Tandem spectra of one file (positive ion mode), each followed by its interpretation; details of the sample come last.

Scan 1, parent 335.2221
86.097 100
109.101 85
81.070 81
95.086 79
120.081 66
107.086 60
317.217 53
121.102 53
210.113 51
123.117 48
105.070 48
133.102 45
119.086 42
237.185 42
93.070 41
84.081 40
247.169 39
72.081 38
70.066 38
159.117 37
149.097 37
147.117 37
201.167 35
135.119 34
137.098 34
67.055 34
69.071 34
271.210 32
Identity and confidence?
Fragments with one fitting formula: 159.117 C12H15+, 147.117 C11H15+, 133.102 C10H13+, 123.117 C9H15+, 121.102 C9H13+, 120.081 C8H10N+, 119.086 C9H11+, 109.101 C8H13+, 107.086 C8H11+, 105.070 C8H9+, 95.086 C7H11+, 93.070 C7H9+, 86.097 C5H12N+, 84.081 C5H10N+, 81.070 C6H9+, 72.081 C4H10N+, 70.066 C4H8N+, 69.071 C5H9+, 67.055 C5H7+. Possible markers: 120.081 (phenylalanine immonium), 86.097 (leucine or isoleucine immonium), 84.081 (lysine or pipecolate immonium). RT = 3.3 min

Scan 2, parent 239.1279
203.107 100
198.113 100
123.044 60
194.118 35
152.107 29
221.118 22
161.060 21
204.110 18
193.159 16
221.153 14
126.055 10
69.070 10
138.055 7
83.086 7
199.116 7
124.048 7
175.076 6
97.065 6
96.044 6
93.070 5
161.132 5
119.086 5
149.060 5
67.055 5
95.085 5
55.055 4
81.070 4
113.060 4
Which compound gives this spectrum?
Best ion formula, uncertain: C13H19O4+. May be an in-source fragment. Much of the strong signal is not assigned to this ion. RT = 3.3 min

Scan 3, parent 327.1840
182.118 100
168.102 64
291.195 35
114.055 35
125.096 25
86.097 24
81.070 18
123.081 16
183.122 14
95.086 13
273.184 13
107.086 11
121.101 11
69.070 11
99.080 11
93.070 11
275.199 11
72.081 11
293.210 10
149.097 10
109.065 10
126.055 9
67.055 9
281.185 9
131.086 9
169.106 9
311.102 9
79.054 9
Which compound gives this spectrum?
Fragments with one fitting formula: 131.086 C10H11+, 121.101 C9H13+, 114.055 C5H8NO2+, 107.086 C8H11+, 95.086 C7H11+, 93.070 C7H9+, 86.097 C5H12N+, 81.070 C6H9+, 79.054 C6H7+, 72.081 C4H10N+, 69.070 C5H9+, 67.055 C5H7+. Possible markers: 86.097 (leucine or isoleucine immonium). RT = 3.2 min

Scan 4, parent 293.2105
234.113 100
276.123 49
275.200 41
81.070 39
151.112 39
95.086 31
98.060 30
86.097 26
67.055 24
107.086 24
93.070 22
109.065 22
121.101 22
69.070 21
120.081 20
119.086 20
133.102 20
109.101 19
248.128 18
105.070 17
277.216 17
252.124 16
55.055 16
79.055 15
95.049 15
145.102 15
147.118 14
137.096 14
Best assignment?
Mass differences fit H2O to 275.200. Fragments with one fitting formula: 147.118 C11H15+, 145.102 C11H13+, 133.102 C10H13+, 121.101 C9H13+, 119.086 C9H11+, 109.101 C8H13+, 107.086 C8H11+, 105.070 C8H9+, 95.086 C7H11+, 93.070 C7H9+, 86.097 C5H12N+, 81.070 C6H9+, 79.055 C6H7+, 69.070 C5H9+, 67.055 C5H7+, 55.055 C4H7+. Possible markers: 86.097 (leucine or isoleucine immonium). RT = 3.2 min

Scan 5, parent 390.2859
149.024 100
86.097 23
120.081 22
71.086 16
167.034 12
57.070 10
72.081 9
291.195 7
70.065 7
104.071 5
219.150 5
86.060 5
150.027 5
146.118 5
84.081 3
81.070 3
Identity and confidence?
Fragments with one fitting formula: 120.081 C8H10N+, 104.071 C4H10NO2+, 86.097 C5H12N+, 72.081 C4H10N+, 71.086 C5H11+, 70.065 C4H8N+, 57.070 C4H9+. Possible markers: 120.081 (phenylalanine immonium), 86.097 (leucine or isoleucine immonium). RT = 3.2 min

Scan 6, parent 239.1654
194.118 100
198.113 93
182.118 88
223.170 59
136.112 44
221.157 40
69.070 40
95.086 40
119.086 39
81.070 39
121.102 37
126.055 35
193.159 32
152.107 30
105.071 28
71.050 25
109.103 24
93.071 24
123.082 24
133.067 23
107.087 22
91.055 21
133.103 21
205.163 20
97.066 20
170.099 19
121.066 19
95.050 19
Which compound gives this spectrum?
Mass differences fit CH2O2 to 193.159. Fragments with one fitting formula: 121.102 C9H13+, 119.086 C9H11+, 109.103 C8H13+, 107.087 C8H11+, 105.071 C8H9+, 95.086 C7H11+, 95.050 C6H7O+, 93.071 C7H9+, 91.055 C7H7+, 81.070 C6H9+, 69.070 C5H9+. Possible markers: 91.055 (benzyl or tropylium). RT = 3.3 min

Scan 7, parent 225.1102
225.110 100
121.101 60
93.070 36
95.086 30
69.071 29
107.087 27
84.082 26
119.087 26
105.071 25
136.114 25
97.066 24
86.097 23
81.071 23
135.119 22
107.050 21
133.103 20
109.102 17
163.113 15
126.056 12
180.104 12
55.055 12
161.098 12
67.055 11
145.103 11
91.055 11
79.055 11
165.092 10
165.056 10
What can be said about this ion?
Fragments with one fitting formula: 121.101 C9H13+, 109.102 C8H13+, 97.066 C6H9O+, 95.086 C7H11+, 86.097 C5H12N+, 84.082 C5H10N+, 81.071 C6H9+, 69.071 C5H9+, 67.055 C5H7+, 55.055 C4H7+. Possible markers: 86.097 (leucine or isoleucine immonium), 84.082 (lysine or pipecolate immonium). RT = 3.2 min

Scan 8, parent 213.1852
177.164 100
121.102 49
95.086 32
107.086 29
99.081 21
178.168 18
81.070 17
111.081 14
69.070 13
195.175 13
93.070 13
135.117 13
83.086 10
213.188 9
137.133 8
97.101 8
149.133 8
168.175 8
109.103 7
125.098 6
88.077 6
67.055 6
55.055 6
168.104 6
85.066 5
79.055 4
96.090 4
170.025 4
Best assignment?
C13H25O2+; most likely C13H24O2 as [M+H]+. No structure assigned. (p = 0.87). RT = 3.2 min.
Peak formulas, by exact mass: 195.175 = C13H23O+ loss of H2O | 177.164 = C13H21+ loss of 2 H2O | 149.133 = C11H17+ loss of C2H8O2 | 137.133 = C10H17+ loss of C3H8O2 | 135.117 = C10H15+ loss of C3H10O2 | 111.081 = C7H11O+ | 109.103 = C8H13+ | 107.086 = C8H11+ | 99.081 = C6H11O+ | 97.101 = C7H13+ | 95.086 = C7H11+ | 93.070 = C7H9+ | 85.066 = C5H9O+ | 83.086 = C6H11+ | 81.070 = C6H9+ | 79.055 = C6H7+ | 69.070 = C5H9+ | 67.055 = C5H7+ | 55.055 = C4H7+

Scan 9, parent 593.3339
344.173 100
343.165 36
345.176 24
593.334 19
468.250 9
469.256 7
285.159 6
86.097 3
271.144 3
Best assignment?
C33H45N4O6+; most likely C33H44N4O6 as [M+H]+. No structure assigned. Class: Tetrapyrroles and derivatives. (p = 0.74). RT = 3.3 min.
Chance of each structure for C33H44N4O6 [M+H]+: CCC1=C(C)C(Cc2[nH]c(C=C3N=C(CC4NC(=O)C(C)C4CC)C(C)=C3CCC(=O)O)c(CCC(=O)O)c2C)NC1=O (in silico), p=16% | something else, p=84%
Peak formulas, by exact mass: 593.334 = precursor | 469.256 = C28H37O6+ | 343.165 = C19H23N2O4+ | 285.159 = C17H21N2O2+

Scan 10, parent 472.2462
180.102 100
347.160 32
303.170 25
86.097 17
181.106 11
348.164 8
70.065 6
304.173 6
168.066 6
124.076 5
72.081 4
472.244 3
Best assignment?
Best ion formula, uncertain: C25H34N3O6+. The call may need more than this one scan. (p = 0.67). RT = 3.3 min.
Chance of each structure for C25H33N3O6 [M+H]+: O=C(C=Cc1ccc(O)c(O)c1)NCCCCNCCCNC(=O)CCc1ccc(O)c(O)c1, p=12% | NCCCCN(CCCNC(=O)CCc1ccc(O)c(O)c1)C(=O)C=Cc1ccc(O)c(O)c1 (in silico), p=3% | something else, p=85%
Peak formulas, by exact mass: 472.244 = precursor | 347.160 = C18H23N2O5+ | 303.170 = C17H23N2O3+ | 180.102 = C10H14NO2+ | 168.066 = C8H10NO3+ | 124.076 = C7H10NO+ | 86.097 = C5H12N+ | 72.081 = C4H10N+ | 70.065 = C4H8N+

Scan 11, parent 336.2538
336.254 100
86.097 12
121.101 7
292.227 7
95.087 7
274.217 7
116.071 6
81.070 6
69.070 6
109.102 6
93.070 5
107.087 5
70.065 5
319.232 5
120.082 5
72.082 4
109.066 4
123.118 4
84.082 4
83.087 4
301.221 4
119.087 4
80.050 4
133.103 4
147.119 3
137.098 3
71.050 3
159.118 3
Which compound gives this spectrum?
C20H34NO3+; most likely C20H33NO3 as [M+H]+. No structure assigned. (p = 0.76). RT = 3.3 min.
Peak formulas, by exact mass: 336.254 = precursor | 292.227 = C18H30NO2+ loss of C2H4O | 274.217 = C18H28NO+ loss of C2H6O2 | 121.101 = C9H13+ | 119.087 = C9H11+ | 116.071 = C5H10NO2+ | 109.102 = C8H13+ | 109.066 = C7H9O+ | 107.087 = C8H11+ | 95.087 = C7H11+ | 93.070 = C7H9+ | 86.097 = C5H12N+ | 84.082 = C5H10N+ | 83.087 = C6H11+ | 81.070 = C6H9+ | 80.050 = C5H6N+ | 72.082 = C4H10N+ | 71.050 = C4H7O+ | 70.065 = C4H8N+ | 69.070 = C5H9+

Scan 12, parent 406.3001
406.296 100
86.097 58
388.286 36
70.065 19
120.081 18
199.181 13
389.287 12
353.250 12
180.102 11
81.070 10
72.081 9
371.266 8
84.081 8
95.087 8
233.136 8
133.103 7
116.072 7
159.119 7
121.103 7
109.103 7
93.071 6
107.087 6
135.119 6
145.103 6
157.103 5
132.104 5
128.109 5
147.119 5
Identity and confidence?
Formula candidates: C21H44NO4S+ (score 0.18, explains 78%). Fragments with one fitting formula: 120.081 C8H10N+, 116.072 C5H10NO2+, 109.103 C8H13+, 107.087 C8H11+, 95.087 C7H11+, 93.071 C7H9+, 86.097 C5H12N+, 84.081 C5H10N+, 81.070 C6H9+, 72.081 C4H10N+, 70.065 C4H8N+. Possible markers: 120.081 (phenylalanine immonium), 86.097 (leucine or isoleucine immonium), 70.065 (proline immonium). RT = 3.3 min

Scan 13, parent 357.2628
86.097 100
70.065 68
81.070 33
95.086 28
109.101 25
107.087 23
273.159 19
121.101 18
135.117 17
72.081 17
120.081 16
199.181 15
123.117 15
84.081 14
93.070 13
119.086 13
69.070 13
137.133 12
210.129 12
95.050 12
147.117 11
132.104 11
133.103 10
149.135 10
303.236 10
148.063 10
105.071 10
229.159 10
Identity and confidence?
Fragments with one fitting formula: 147.117 C11H15+, 137.133 C10H17+, 135.117 C10H15+, 123.117 C9H15+, 121.101 C9H13+, 120.081 C8H10N+, 119.086 C9H11+, 109.101 C8H13+, 107.087 C8H11+, 105.071 C8H9+, 95.086 C7H11+, 95.050 C6H7O+, 93.070 C7H9+, 86.097 C5H12N+, 84.081 C5H10N+, 81.070 C6H9+, 72.081 C4H10N+, 70.065 C4H8N+, 69.070 C5H9+. Possible markers: 120.081 (phenylalanine immonium), 86.097 (leucine or isoleucine immonium), 70.065 (proline immonium). RT = 3.3 min

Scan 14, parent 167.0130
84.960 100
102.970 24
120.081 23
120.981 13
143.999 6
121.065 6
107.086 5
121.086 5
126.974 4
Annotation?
Probably not a sample metabolite as such: calcium adduct ion, CaC5H7N2O2+. This scan alone may not settle the call. (p = 0.84). RT = 3.2 min

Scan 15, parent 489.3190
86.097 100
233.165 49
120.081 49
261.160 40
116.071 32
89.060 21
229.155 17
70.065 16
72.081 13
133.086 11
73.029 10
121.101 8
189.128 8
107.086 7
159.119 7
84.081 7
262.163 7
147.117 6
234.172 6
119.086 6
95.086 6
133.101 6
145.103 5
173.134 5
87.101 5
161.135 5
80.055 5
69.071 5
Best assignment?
Fragments with one fitting formula: 133.101 C10H13+, 121.101 C9H13+, 120.081 C8H10N+, 119.086 C9H11+, 116.071 C5H10NO2+, 107.086 C8H11+, 95.086 C7H11+, 89.060 C4H9O2+, 86.097 C5H12N+, 84.081 C5H10N+, 73.029 C3H5O2+, 72.081 C4H10N+, 70.065 C4H8N+. Possible markers: 120.081 (phenylalanine immonium), 89.060 (polyethylene glycol unit), 86.097 (leucine or isoleucine immonium). RT = 3.3 min

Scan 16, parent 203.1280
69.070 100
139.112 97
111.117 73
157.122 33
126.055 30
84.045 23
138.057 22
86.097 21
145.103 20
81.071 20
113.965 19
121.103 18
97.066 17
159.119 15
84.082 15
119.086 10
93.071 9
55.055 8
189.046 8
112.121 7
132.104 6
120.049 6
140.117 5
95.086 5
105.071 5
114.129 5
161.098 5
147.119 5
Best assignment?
Mass differences fit CH2O2 to 157.122, CH2O2 + H2O to 139.112. Fragments with one fitting formula: 111.117 C8H15+, 97.066 C6H9O+, 95.086 C7H11+, 86.097 C5H12N+, 84.082 C5H10N+, 81.071 C6H9+, 69.070 C5H9+, 55.055 C4H7+. Possible markers: 86.097 (leucine or isoleucine immonium), 84.082 (lysine or pipecolate immonium). RT = 3.2 min

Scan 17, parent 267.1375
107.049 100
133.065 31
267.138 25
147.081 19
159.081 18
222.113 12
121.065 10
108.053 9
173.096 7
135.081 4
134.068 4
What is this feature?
C18H19O2+; most likely C18H18O2 as [M+H]+. No structure assigned. (p = 0.77). RT = 3.3 min.
Chance of each structure for C18H18O2 [M+H]+: 4b,5,6,10b,11,12-hexahydrochrysene-2,8-diol, Oc1ccc2c(c1)CCC1c3ccc(O)cc3CCC21, p=8% | Oc1ccc2c(c1)CCC1(C2)Cc2ccc(O)cc2C1, p=5% | Oc1ccc2c(c1)CC1(CC2)Cc2ccc(O)cc2C1, p=4% | something else, p=83%
Peak formulas, by exact mass: 267.138 = precursor | 173.096 = C12H13O+ loss of C6H6O | 159.081 = C11H11O+ | 147.081 = C10H11O+ | 135.081 = C9H11O+ | 133.065 = C9H9O+ | 121.065 = C8H9O+ | 107.049 = C7H7O+

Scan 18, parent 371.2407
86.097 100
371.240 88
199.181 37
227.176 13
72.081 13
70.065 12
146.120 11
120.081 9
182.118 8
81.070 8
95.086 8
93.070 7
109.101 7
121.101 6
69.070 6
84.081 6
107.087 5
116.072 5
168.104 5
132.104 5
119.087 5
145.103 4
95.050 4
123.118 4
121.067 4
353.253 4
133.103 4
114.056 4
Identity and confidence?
Fragments with one fitting formula: 121.101 C9H13+, 120.081 C8H10N+, 116.072 C5H10NO2+, 109.101 C8H13+, 107.087 C8H11+, 95.086 C7H11+, 93.070 C7H9+, 86.097 C5H12N+, 84.081 C5H10N+, 81.070 C6H9+, 72.081 C4H10N+, 70.065 C4H8N+, 69.070 C5H9+. Possible markers: 86.097 (leucine or isoleucine immonium). RT = 3.2 min

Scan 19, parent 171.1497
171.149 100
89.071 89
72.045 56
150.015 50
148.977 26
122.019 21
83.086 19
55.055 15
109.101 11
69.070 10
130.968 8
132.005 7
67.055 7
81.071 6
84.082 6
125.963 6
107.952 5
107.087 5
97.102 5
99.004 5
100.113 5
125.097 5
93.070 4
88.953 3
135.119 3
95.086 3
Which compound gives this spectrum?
Tentatively 3-Cyclohexyl-1,1-dimethylurea, CN(C)C(=O)NC1CCCCC1 (C9H18N2O, [M+H]+). (p = 0.61). RT = 3.3 min.
Chance of each structure for C9H18N2O [M+H]+: 3-Cyclohexyl-1,1-dimethylurea, CN(C)C(=O)NC1CCCCC1, p=61% | something else, p=39%
Peak formulas, by exact mass: 171.149 = precursor | 125.097 = C8H13O+ loss of CH6N2 | 109.101 = C8H13+ loss of CH6N2O | 107.087 = C8H11+ loss of CH8N2O | 100.113 = C6H14N+ loss of C3H5NO | 97.102 = C7H13+ loss of C2H6N2O | 93.070 = C7H9+ loss of C2H10N2O | 89.071 = C3H9N2O+ loss of C6H10 | 84.082 = C5H10N+ loss of C4H9NO | 83.086 = C6H11+ loss of C3H8N2O | 81.071 = C6H9+ loss of C3H10N2O | 72.045 = C3H6NO+ loss of C6H13N | 69.070 = C5H9+ | 67.055 = C5H7+ | 55.055 = C4H7+

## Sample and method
Organism: Mus musculus
Acquired on: Q-Exactive
Preparation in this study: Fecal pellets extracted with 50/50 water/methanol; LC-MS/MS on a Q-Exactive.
Extract: 50/50 water/methanol
Material: feces
Latitude and longitude as deposited: 32.84 N, 117.26 W
Time: collection 1
Treatment: intermittent hypoxia (IHH)
Cage: 1
Setting: In chamber
Medium: high-fat diet
Genotype: LDLR knockout
Dose: 8 weeks
Title: Mouse Fecal Metabolites
Keywords: Mouse, Fecal, Feces
Repository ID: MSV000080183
